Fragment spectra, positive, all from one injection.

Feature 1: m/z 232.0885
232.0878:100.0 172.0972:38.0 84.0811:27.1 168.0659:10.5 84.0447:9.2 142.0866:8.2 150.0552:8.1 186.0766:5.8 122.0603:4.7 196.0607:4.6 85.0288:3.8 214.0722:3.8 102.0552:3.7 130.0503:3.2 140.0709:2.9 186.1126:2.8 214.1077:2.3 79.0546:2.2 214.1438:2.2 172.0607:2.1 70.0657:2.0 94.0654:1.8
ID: Small ions: 172.0972 C8H14NO3+, 79.0546 C6H7+. Eluted at 90 s.

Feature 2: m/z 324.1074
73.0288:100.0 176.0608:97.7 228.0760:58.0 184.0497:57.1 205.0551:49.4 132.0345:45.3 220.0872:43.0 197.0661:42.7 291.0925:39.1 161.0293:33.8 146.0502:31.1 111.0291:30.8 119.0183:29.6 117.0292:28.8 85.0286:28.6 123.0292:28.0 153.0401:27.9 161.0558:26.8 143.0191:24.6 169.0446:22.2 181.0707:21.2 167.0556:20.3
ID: Small ions: 85.0286 C4H5O2+, 73.0288 C3H5O2+. Eluted at 106 s.

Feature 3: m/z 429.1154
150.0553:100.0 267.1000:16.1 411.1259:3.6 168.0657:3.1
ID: Best ion formula, uncertain: C20H22NaO9+. This scan alone may not settle the call. Eluted at 107 s.

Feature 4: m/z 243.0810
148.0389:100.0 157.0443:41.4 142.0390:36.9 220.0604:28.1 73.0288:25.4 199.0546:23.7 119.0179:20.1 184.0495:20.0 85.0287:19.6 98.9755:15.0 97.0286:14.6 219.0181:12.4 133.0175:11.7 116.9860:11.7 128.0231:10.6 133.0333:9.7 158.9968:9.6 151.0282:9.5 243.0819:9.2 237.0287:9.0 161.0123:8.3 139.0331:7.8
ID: Small ions: 97.0286 C5H5O2+, 85.0287 C4H5O2+, 73.0288 C3H5O2+. Eluted at 108 s.

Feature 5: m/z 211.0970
167.0706:100.0 [C9H11O3+] 149.0601:31.5 [C9H9O2+] 181.0863:26.4 [C10H13O3+] 121.0650:18.1 [C8H9O+] 183.0655:12.9 [C9H11O4+] 137.0600:10.0 [C8H9O2+] 93.0701:9.1 [C7H9+] 91.0544:7.5 [C7H7+] 103.0543:6.7 [C8H7+] 166.0628:6.3 123.0443:5.6 [C7H7O2+] 95.0493:5.2 [C6H7O+] 141.0549:4.5 [C7H9O3+] 161.0601:4.2 [C10H9O2+] 211.0970:3.9 [C11H15O4+ (precursor)] 193.0499:3.8 105.0699:3.3 133.0651:3.3
ID: The ion is C11H15O4+. This scan alone may not settle the call. Eluted at 165 s.

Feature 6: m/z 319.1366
319.1371:100.0 [C12H24NaO8+ (precursor)] 273.0948:18.2 [C10H18NaO7+] 157.0477:7.2 [C5H10NaO4+] 134.9967:3.5 147.0440:2.6 [C9H7O2+] 85.0288:2.6 [C4H5O2+] 223.0137:2.6 116.9859:2.4 98.9756:2.1 185.0426:2.1 [C6H10NaO5+] 217.0553:2.0 257.1003:2.0 [C10H18NaO6+] 137.0598:1.9 [C8H9O2+] 158.9969:1.9 279.0750:1.8 97.0288:1.7 [C5H5O2+] 146.9969:1.6 295.0940:1.5 177.0078:1.5 161.0130:1.3 280.0703:1.3 219.0179:1.2
ID: Ion C12H24NaO8+, likely [M+Na]+ of C12H24O8; structure open. Eluted at 166 s.

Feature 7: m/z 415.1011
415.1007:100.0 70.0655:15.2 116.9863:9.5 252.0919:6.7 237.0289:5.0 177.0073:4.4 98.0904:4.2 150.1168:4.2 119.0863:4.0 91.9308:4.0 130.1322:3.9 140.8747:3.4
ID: Small ions: 119.0863 C9H11+, 70.0655 C4H8N+. Eluted at 188 s.

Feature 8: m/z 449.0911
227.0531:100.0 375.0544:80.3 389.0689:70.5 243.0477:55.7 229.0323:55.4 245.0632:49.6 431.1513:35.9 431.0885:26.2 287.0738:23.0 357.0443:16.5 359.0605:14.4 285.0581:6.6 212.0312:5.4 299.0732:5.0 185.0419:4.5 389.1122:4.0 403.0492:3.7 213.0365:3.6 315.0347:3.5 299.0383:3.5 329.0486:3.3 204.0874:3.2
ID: Candidate ion formulas, none certain: C15H22NaO14+, score 0.42; C21H21O9S+, score 0.11. Neutral losses: C2H4O2 to 389.0689. Eluted at 228 s.

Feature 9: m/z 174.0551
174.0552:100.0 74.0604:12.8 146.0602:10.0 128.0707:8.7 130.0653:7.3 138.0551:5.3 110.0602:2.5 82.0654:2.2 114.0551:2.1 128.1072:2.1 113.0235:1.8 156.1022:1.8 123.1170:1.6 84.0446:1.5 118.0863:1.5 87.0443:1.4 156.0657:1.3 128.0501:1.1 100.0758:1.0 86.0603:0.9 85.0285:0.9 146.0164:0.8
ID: Ion C10H8NO2+, likely [M+H]+ of C10H7NO2; structure open. Eluted at 252 s.

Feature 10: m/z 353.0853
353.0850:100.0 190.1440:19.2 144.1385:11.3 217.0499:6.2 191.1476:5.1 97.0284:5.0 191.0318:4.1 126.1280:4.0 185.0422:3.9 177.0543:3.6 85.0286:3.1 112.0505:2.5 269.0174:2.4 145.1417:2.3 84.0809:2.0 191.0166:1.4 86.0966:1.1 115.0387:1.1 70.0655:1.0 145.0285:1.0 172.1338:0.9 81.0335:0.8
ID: Neutral losses: C6H10O5 to 191.0318, C6H8O6 to 177.0543. Small ions: 144.1385 C8H18NO+, 126.1280 C8H16N+, 115.0387 C5H7O3+, 112.0505 C4H6N3O+, 97.0284 C5H5O2+, 86.0966 C5H12N+, 85.0286 C4H5O2+, 84.0809 C5H10N+, 70.0655 C4H8N+. Eluted at 262 s.

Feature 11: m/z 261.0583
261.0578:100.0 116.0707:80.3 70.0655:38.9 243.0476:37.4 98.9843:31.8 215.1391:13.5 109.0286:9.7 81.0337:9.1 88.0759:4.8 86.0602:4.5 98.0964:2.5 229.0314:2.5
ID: Neutral losses: H2O to 243.0476. Small ions: 109.0286 C6H5O2+, 86.0602 C4H8NO+, 81.0337 C5H5O+, 70.0655 C4H8N+. Eluted at 271 s.

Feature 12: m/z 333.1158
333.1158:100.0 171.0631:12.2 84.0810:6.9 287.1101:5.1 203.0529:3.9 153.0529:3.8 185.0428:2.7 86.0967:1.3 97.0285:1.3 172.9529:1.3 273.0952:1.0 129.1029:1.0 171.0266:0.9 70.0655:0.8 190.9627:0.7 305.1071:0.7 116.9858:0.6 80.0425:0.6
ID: Neutral losses: CH2O2 to 287.1101, C6H10O5 to 171.0631, C6H12O6 to 153.0529. Small ions: 129.1029 C6H13N2O+, 97.0285 C5H5O2+, 86.0967 C5H12N+, 84.0810 C5H10N+, 70.0655 C4H8N+. Eluted at 272 s.

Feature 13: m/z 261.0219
243.0114:100.0 [C7H8NaO8+] 261.0219:95.9 [C7H10NaO9+ (precursor)] 243.0473:17.0 201.0013:5.9 [C5H6NaO7+] 130.0502:5.5 114.0551:5.1 116.0710:4.5 98.9842:4.4 84.0446:4.4 86.0601:4.1
ID: Ion C7H10NaO9+, likely [M+Na]+ of C7H10O9; structure open. Eluted at 294 s.

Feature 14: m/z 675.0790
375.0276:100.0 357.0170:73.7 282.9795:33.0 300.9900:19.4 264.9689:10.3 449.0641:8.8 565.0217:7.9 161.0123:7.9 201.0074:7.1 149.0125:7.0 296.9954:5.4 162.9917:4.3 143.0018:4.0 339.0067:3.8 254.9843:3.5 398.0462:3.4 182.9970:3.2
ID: Candidate ion formulas, none certain: C20H29NaO22P+, score 0.14. Eluted at 298 s.

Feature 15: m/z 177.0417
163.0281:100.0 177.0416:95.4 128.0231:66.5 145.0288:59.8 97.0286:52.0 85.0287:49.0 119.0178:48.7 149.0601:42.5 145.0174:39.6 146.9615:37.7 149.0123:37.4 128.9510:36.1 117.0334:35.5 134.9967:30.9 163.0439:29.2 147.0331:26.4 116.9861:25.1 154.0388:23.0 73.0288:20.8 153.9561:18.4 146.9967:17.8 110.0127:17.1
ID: Small ions: 97.0286 C5H5O2+, 85.0287 C4H5O2+, 73.0288 C3H5O2+. Eluted at 307 s.

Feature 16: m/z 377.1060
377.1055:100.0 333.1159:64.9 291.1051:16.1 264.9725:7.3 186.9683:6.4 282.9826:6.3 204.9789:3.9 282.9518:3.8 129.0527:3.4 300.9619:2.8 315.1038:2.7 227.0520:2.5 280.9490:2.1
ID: Neutral losses: CO2 to 333.1159, C3H2O3 to 291.1051. Eluted at 327 s.

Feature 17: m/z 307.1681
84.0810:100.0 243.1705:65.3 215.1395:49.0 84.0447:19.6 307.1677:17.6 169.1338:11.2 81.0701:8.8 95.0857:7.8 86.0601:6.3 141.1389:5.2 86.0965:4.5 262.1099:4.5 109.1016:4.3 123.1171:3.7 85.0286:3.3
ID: Candidate ion formulas, none certain: C13H27N2O4S+, score 0.29. Small ions: 169.1338 C9H17N2O+, 141.1389 C8H17N2+, 95.0857 C7H11+, 86.0601 C4H8NO+, 84.0810 C5H10N+, 84.0447 C4H6NO+, 81.0701 C6H9+. Eluted at 357 s.

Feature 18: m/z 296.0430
260.0224:100.0 [C9H10NO6S+] 206.9961:84.4 [C6H7O6S+] 214.0170:56.6 [C8H8NO4S+] 142.9800:44.3 [C5H3O3S+] 296.0437:34.6 [C9H14NO8S+ (precursor)] 186.0224:25.0 [C7H8NO3S+] 114.9851:24.2 [C4H3O2S+] 242.0118:23.6 [C9H8NO5S+] 140.0166:19.6 [C6H6NOS+] 168.0116:18.2 [C7H6NO2S+] 101.0234:17.7 [C4H5O3+] 196.0063:17.1 [C8H6NO3S+] 148.0606:16.1 [C5H10NO4+] 114.0008:15.9 [C4H4NOS+] 152.0165:14.7 [C7H6NOS+] 170.0274:13.3 [C7H8NO2S+] 132.0114:12.8 [C4H6NO2S+] 250.0915:12.1 250.0380:11.9 [C8H12NO6S+] 232.0278:11.5 [C8H10NO5S+] 188.9855:11.1 [C6H5O5S+] 175.0247:10.6 [C6H7O6+]
ID: Ion C9H14NO8S+, likely [M+H]+ of C9H13NO8S; structure open. Eluted at 359 s.
Ranked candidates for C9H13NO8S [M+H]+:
- 21% NC(CSC(C(=O)O)C(CC(=O)O)C(=O)O)C(=O)O (in silico)
- 79% something else

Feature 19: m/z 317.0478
317.0490:100.0 [C10H14NaO10+ (precursor)] 299.0374:29.5 [C10H12NaO9+] 229.0323:20.3 [C7H10NaO7+] 111.0055:13.0 [C3H4NaO3+] 231.0561:11.4 211.0217:10.6 [C7H8NaO6+] 102.0917:10.2 265.8936:7.8 289.0610:6.1 167.0453:4.9 237.0363:4.6 [C9H10NaO6+] 167.0315:3.8 [C6H8NaO4+] 253.1170:1.9 172.9525:1.6 203.0496:1.3 123.1170:1.3 224.2443:1.2 252.1468:1.2 116.0706:1.2 70.0652:1.2 103.0948:1.2 221.9279:1.2
ID: Best ion formula, uncertain: C10H14NaO10+. Eluted at 415 s.

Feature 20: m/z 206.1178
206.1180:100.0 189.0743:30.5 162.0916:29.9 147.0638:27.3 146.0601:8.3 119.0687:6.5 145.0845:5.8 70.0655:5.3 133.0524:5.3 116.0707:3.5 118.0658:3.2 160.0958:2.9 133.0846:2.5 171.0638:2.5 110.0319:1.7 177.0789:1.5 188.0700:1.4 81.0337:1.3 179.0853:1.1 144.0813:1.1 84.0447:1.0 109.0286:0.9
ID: Best ion formula, uncertain: C12H16NO2+. Eluted at 449 s.

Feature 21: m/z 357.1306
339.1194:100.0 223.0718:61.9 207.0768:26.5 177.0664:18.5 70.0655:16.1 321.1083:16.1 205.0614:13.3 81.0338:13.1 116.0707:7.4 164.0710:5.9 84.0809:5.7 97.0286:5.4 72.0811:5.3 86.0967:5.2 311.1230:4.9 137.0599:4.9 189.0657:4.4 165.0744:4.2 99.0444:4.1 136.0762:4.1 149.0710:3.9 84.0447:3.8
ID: Candidate ion formulas, none certain: C15H21N2O8+, score 0.60. If right, neutral C15H20N2O8, [M+H]+. Assuming C15H21N2O8+: peaks explained: 339.1194 C15H19N2O7+, 321.1083 C15H17N2O6+, 311.1230 C14H19N2O6+, 223.0718 C10H11N2O4+, 207.0768 C10H11N2O3+, 205.0614 C10H9N2O3+, 189.0657 C10H9N2O2+, 177.0664 C9H9N2O2+, 164.0710 C9H10NO2+, 137.0599 C8H9O2+, 136.0762 C8H10NO+, 116.0707 C5H10NO2+, 99.0444 C5H7O2+, 97.0286 C5H5O2+, 86.0967 C5H12N+, 84.0809 C5H10N+, 81.0338 C5H5O+, 72.0811 C4H10N+, 70.0655 C4H8N+. Neutral losses: H2O to 339.1194, C6H12O6 to 177.0664. Eluted at 452 s.

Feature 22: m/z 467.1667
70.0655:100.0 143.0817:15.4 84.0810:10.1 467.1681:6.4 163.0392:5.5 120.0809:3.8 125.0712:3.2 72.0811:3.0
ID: Candidate ion formulas, none certain: C21H27N2O10+, score 0.69. If right, neutral C21H26N2O10, [M+H]+. Assuming C21H27N2O10+: assigned ions: 163.0392 C9H7O3+, 143.0817 C6H11N2O2+, 84.0810 C5H10N+, 70.0655 C4H8N+. Eluted at 455 s.

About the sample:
Species named by the depositors: Solanum lycopersicum
Acquired on: Q Exactive
Method: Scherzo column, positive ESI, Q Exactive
Extract: methanol-water (1:1)
Data set: Tomato Endophyte Positive Mode
Accession: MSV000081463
